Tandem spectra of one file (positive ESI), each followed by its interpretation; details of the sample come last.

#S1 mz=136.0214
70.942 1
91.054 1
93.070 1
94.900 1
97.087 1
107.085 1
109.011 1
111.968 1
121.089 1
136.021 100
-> Composition C7H6NS+; not identified further. A better scan would help confirm this. RT 9.0 min.

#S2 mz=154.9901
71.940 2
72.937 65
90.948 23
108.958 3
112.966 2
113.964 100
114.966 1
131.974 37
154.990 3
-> Reads as inorganic or metal-containing ion. RT 9.0 min.

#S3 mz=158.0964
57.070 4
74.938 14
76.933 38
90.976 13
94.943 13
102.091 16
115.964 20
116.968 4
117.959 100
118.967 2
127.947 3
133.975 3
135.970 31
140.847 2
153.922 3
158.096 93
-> Reads as inorganic or metal-containing ion. RT 9.1 min.

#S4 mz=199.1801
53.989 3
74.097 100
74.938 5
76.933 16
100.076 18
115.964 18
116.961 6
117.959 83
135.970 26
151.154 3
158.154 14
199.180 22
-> C11H23N2O+; most likely C11H22N2O as [M+H]+. No structure assigned. RT 9.1 min.

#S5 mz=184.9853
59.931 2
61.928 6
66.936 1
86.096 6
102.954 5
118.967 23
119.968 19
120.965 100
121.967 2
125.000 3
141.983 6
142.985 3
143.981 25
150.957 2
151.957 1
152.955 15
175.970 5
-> Reads as inorganic or metal-containing ion. RT 9.1 min.

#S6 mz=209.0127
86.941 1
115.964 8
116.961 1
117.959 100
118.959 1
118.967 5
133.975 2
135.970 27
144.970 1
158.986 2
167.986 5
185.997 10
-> Reads as inorganic or metal-containing ion. RT 9.1 min.

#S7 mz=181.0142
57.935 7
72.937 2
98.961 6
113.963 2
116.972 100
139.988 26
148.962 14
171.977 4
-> Reads as inorganic or metal-containing ion. RT 9.2 min.

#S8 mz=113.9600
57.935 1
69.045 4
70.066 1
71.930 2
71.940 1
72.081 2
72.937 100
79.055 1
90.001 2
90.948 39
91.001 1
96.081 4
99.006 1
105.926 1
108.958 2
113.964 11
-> Reads as inorganic or metal-containing ion. RT 9.2 min.

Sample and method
Organism: Mus musculus
Mass spectrometer: Q Exactive
Study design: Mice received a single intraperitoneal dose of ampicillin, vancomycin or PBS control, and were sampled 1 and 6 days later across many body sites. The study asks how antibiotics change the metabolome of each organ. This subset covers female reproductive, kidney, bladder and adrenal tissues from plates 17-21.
Run details: method: C18 reverse phase, positive ESI, Q Exactive; material: ovary; sex: female; extract: methanol-water (1:1)
Title: ABX 3D Mouse Plates 17-21
